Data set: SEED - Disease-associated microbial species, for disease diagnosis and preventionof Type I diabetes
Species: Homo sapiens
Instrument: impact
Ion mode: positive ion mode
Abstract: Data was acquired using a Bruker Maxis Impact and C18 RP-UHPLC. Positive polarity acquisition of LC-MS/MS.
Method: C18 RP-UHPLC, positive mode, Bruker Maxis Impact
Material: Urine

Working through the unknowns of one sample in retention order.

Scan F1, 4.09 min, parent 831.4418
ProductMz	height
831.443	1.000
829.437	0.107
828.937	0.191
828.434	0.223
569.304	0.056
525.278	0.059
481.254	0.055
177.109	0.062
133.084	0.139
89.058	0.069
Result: Low-mass fragments fit 89.058 C4H9O2+. No confident formula. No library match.

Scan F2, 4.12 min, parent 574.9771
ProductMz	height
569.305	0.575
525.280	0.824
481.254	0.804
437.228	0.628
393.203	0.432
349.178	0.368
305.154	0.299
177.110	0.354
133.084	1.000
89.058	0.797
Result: Low-mass fragments fit 89.058 C4H9O2+. No confident formula. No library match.

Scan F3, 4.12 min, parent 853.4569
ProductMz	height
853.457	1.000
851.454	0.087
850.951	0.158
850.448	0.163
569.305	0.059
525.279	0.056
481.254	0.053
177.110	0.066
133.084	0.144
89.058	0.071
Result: Low-mass fragments fit 89.058 C4H9O2+. No confident formula. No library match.

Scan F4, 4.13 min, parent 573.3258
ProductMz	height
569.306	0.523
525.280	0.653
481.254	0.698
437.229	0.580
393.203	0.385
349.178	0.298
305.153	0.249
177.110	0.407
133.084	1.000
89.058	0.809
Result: Low-mass fragments fit 89.058 C4H9O2+. No confident formula. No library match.

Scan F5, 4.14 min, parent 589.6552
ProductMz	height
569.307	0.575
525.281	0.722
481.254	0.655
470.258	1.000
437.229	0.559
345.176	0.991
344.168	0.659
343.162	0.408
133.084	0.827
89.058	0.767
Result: Low-mass fragments fit 89.058 C4H9O2+. No confident formula. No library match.

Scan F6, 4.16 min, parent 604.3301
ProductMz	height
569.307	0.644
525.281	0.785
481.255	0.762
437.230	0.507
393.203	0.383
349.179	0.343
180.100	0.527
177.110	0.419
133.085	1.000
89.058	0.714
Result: Low-mass fragments fit 89.058 C4H9O2+. No confident formula. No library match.

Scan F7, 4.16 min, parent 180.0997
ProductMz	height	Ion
180.100	0.346	precursor
162.090	0.097	C10H12NO+ loss of H2O
138.089	0.020
134.096	0.055	C9H12N+ loss of CH2O2
122.090	0.057
121.087	0.885
120.079	1.000	C8H10N+ loss of C2H4O2
108.077	0.028
107.071	0.078
106.063	0.177	C7H8N+ loss of C3H6O2
Result: C10H14NO2+; most likely C10H13NO2 as [M+H]+. No structure assigned. Likely class: Pyridines and derivatives. Estimated probability 0.81.

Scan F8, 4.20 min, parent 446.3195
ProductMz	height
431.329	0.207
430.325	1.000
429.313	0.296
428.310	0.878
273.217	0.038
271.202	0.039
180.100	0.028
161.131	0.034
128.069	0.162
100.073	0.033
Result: The ion is C27H44NO4+. Much of the strong signal is not assigned to this ion.

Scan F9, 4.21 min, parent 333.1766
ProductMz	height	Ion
302.158	0.412
301.152	0.277	C17H21N2O3+ loss of CH4O
260.150	0.284
257.162	1.000
247.083	0.228
245.126	0.957	C14H17N2O2+ loss of C4H8O2
243.145	0.612
227.114	0.220
149.058	0.809	C9H9O2+
105.032	0.242	C7H5O+
Result: C18H25N2O4+; most likely C18H24N2O4 as [M+H]+. No structure assigned. Estimated probability 0.88.

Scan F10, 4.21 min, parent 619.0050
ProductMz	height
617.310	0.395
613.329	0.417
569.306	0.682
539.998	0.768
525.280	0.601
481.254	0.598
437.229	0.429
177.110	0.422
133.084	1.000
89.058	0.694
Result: Low-mass fragments fit 89.058 C4H9O2+. No confident formula. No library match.

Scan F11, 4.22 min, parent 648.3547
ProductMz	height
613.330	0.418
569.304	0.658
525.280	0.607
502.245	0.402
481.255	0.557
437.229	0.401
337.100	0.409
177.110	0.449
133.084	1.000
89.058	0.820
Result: Low-mass fragments fit 89.058 C4H9O2+. No confident formula. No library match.

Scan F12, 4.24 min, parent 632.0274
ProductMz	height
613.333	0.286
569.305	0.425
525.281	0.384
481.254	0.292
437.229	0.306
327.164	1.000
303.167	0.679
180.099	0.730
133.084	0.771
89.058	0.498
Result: Low-mass fragments fit 89.058 C4H9O2+. No confident formula. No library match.

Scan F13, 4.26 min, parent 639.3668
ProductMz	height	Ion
594.328	0.345
593.325	0.807
500.231	0.094
469.246	0.310
468.243	1.000	C26H34N3O5+
344.169	0.281	C16H26NO7+
343.162	0.110
303.166	0.224
180.099	0.199
133.085	0.098
Result: C35H51N4O7+; most likely C35H50N4O7 as [M+H]+. No structure assigned. Likely class: Tetrapyrroles and derivatives. Estimated probability 0.89.

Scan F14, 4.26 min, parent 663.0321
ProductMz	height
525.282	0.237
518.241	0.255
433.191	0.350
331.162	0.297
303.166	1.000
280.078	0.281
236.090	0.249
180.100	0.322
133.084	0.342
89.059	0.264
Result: Low-mass fragments fit 89.059 C4H9O2+. No confident formula. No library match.

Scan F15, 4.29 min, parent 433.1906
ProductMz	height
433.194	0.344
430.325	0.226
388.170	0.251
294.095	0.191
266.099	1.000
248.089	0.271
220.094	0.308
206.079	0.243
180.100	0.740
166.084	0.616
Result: Precursor loses CH3NO to 388.170. No confident formula. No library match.

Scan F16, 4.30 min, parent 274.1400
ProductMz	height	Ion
274.142	0.257
189.052	1.000	C11H9O3+ loss of C5H11N
171.042	0.152	C11H7O2+
161.058	0.300	C10H9O2+
151.097	0.122
147.042	0.225	C9H7O2+
143.048	0.169	C10H7O+
133.063	0.208	C9H9O+
123.042	0.306	C7H7O2+
115.052	0.158	C9H7+
Result: Tentatively O=C(C=CC=Cc1ccc(O)c(O)c1)N1CCCCC1 (C16H19NO3, [M+H]+). Estimated probability 0.63.
Chance of each structure for C16H19NO3 [M+H]+: O=C(C=CC=Cc1ccc(O)c(O)c1)N1CCCCC1 63%; O=C(C=CC=Cc1cccc(O)c1O)N1CCCCC1 (in silico) 3%; something else 34%

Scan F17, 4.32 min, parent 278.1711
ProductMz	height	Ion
278.171	0.907	precursor
193.085	0.209	C11H13O3+ (*C(=O)CCCCc1ccc(O)c(O)c1)
168.136	0.842	C10H18NO+ (*CCCCC(=O)N1CCCCC1)
149.058	0.881	C9H9O2+
147.079	0.236	C10H11O+
131.048	0.521	C9H7O+
123.042	0.505	C7H7O2+ (*Cc1ccc(O)c(O)c1)
122.097	0.200	C8H12N+
112.074	0.755	C6H10NO+ (*C(=O)N1CCCCC1)
86.096	1.000	C5H12N+ (*N1CCCCC1)
Result: [M+H]+ of C16H23NO3, probably O=C(CCCCc1ccc(O)c(O)c1)N1CCCCC1. Likely class: Piperidines. Estimated probability 0.72.
Chance of each structure for C16H23NO3 [M+H]+: O=C(CCCCc1ccc(O)c(O)c1)N1CCCCC1 72%; something else 28%

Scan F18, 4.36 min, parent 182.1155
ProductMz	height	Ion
182.116	0.055	precursor
136.110	0.049	C9H14N+ loss of CH2O2
123.099	0.097
122.095	1.000	C8H12N+ loss of C2H4O2
121.087	0.186
120.080	0.155	C8H10N+ loss of C2H6O2
109.086	0.089
108.079	0.303	C7H10N+ loss of C3H6O2
107.072	0.169
94.063	0.054	C6H8N+ loss of C4H8O2
Result: C10H16NO2+; most likely C10H15NO2 as [M+H]+. No structure assigned. Estimated probability 0.73.

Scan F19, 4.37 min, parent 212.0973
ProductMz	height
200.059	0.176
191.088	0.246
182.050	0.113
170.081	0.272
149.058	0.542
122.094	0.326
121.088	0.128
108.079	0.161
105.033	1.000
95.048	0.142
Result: Tentatively 2-(2-Hydroxyethoxy)ethyl benzoate, O=C(OCCOCCO)c1ccccc1 (C11H14O4, [M+H]+). The selected precursor is its M+1 isotope peak. Estimated probability 0.51.

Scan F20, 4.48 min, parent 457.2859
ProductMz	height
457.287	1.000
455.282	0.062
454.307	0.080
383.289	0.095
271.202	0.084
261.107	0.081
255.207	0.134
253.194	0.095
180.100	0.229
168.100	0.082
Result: Precursor loses C2H2O3 to 383.289. No confident formula. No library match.

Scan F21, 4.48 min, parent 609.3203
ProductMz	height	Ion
484.239	0.084	C26H34N3O6+
305.181	0.039
304.169	0.054
303.167	0.288
287.136	0.031
182.079	0.044	C9H12NO3+
181.103	0.105
180.100	1.000	C10H14NO2+
164.070	0.026
124.075	0.038
Result: C33H45N4O7+; most likely C33H44N4O7 as [M+H]+. No structure assigned. Likely class: Tetrapyrroles and derivatives. This scan alone may not settle the call. Estimated probability 0.78.
Chance of each structure for C33H44N4O7 [M+H]+: CCC1=C(C)C(Cc2[nH]c(Cc3[nH]c(CC4NC(=O)C(C)=C4CCO)c(C)c3CCC(=O)O)c(CCC(=O)O)c2C)NC1=O 22%; CC=C1C(=O)NC(Cc2[nH]c(Cc3[nH]c(=CC4NC(=O)C(C)C4CC)c(=CO)c3CCC(=O)O)c(CCC(=O)O)c2C)C1C 3%; CCC1C(=O)NC(Cc2[nH]c(Cc3[nH]c(C=C4NC(=O)C(C)C4CC)c(C)c3CCC(=O)O)c(CCC(=O)O)c2C)C1=CO 3%; something else 72%

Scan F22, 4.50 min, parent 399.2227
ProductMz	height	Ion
293.182	0.118	C16H25N2O3+
275.172	0.072	C16H23N2O2+
274.141	0.151	C16H20NO3+
233.162	0.044	C14H21N2O+
169.104	0.107
168.100	1.000	C9H14NO2+
150.089	0.172	C9H12NO+
126.090	0.054	C7H12NO+
108.079	0.202	C7H10N+
107.048	0.341	C7H7O+
Result: C23H31N2O4+; most likely C23H30N2O4 as [M+H]+. No structure assigned. Estimated probability 0.85.

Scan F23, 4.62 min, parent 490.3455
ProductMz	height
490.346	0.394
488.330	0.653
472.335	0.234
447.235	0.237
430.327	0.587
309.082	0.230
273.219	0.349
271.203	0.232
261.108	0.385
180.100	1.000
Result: Best ion formula, uncertain: C29H48NO5+. This scan alone may not settle the call.

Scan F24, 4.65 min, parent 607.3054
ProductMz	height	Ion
589.294	0.222	C30H46NaO10+ loss of H2O
466.224	0.119
465.218	0.254
464.212	0.257
387.202	0.269
369.192	0.135
305.147	0.221
287.136	0.163	C10H23O9+
180.100	1.000
166.084	0.126
Result: [M+Na]+ of C30H48O11; probably Cholic acid glucuronide, CC(CCC(=O)O)C1CCC2C3C(O)CC4CC(OC5OC(C(=O)O)C(O)C(O)C5O)CCC4(C)C3CC(O)C12C or a near isomer. Likely class: Steroids and steroid derivatives. This scan alone may not settle the call. Estimated probability 0.73.

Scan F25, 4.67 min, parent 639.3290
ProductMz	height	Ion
471.263	0.032
470.259	0.104	C26H36N3O5+
348.160	0.102
347.156	0.481
331.162	0.033
305.183	0.056
303.166	0.023
181.103	0.118
180.100	1.000	C10H14NO2+
168.065	0.056	C8H10NO3+
Result: C34H47N4O8+; most likely C34H46N4O8 as [M+H]+. No structure assigned. Likely class: Tetrapyrroles and derivatives. Estimated probability 0.77.

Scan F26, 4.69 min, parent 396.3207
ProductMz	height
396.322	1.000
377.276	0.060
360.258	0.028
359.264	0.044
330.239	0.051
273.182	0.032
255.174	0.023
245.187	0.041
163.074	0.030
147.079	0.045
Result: Tentative formulas, best first: C22H42N3O3+ 0.10. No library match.

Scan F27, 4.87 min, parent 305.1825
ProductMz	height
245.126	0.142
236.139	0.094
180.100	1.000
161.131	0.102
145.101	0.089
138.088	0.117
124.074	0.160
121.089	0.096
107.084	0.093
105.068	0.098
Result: Low-mass fragments fit 145.101 C11H13+. Tentative formulas, best first: C17H25N2O3+ 0.15. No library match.

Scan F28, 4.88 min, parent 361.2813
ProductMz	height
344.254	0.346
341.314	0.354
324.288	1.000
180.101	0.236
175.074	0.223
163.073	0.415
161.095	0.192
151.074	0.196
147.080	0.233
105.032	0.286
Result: Precursor loses NH3 to 344.254. No confident formula. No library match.

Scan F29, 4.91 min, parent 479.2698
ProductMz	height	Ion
479.264	0.370
477.274	0.457
477.243	0.363
462.244	0.305	C25H36NO7+ loss of NH3
418.256	1.000	C24H36NO5+ loss of CH3NO2
347.227	0.276
330.204	0.633	C20H28NO3+
286.215	0.564	C19H28NO+
255.096	0.558	C11H15N2O5+
123.054	0.524	C6H7N2O+
Result: Best ion formula, uncertain: C25H39N2O7+. This scan alone may not settle the call. Estimated probability 0.74.

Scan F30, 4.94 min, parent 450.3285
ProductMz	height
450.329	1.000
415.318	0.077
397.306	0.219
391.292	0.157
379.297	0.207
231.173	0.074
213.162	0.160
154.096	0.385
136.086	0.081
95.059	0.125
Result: Tentative formulas, best first: C25H44N3O4+ 0.45. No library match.

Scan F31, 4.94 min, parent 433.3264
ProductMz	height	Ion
431.259	0.712
431.204	0.230
397.309	0.343	C27H41O2+ loss of 2 H2O
379.295	0.397	C27H39O+ loss of 3 H2O
231.171	0.202	C16H23O+
213.163	0.327	C16H21+
180.101	0.208
159.115	0.209	C12H15+
145.099	0.249	C11H13+
141.064	1.000
Result: The ion is C27H45O4+. Likely class: Steroids and steroid derivatives. Estimated probability 0.94.

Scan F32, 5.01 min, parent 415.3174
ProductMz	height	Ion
398.337	0.592
387.201	0.478
379.296	0.354	C27H39O+ loss of 2 H2O
295.141	0.718
273.219	0.681	C19H29O+
272.182	0.784
255.209	0.636	C19H27+
242.209	1.000
161.131	0.842	C12H17+
109.101	0.316	C8H13+
Result: Best ion formula, uncertain: C27H43O3+. Estimated probability 0.63.

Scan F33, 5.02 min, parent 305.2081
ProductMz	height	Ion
254.152	0.022
245.149	0.037
180.101	0.180
150.099	0.084
149.095	1.000	C10H13O+
138.091	0.021
123.043	0.043	C7H7O2+
121.099	0.039
105.069	0.024
86.095	0.041
Result: C19H29O3+; most likely C19H28O3 as [M+H]+. No structure assigned. This scan alone may not settle the call. Estimated probability 0.71.

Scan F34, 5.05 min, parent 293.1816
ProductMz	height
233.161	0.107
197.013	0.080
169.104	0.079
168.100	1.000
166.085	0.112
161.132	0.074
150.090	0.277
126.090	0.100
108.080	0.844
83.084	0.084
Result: Precursor loses C2H4O2 to 233.161. Low-mass fragments fit 83.084 C6H11+. Tentative formulas, best first: C16H25N2O3+ 0.13. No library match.
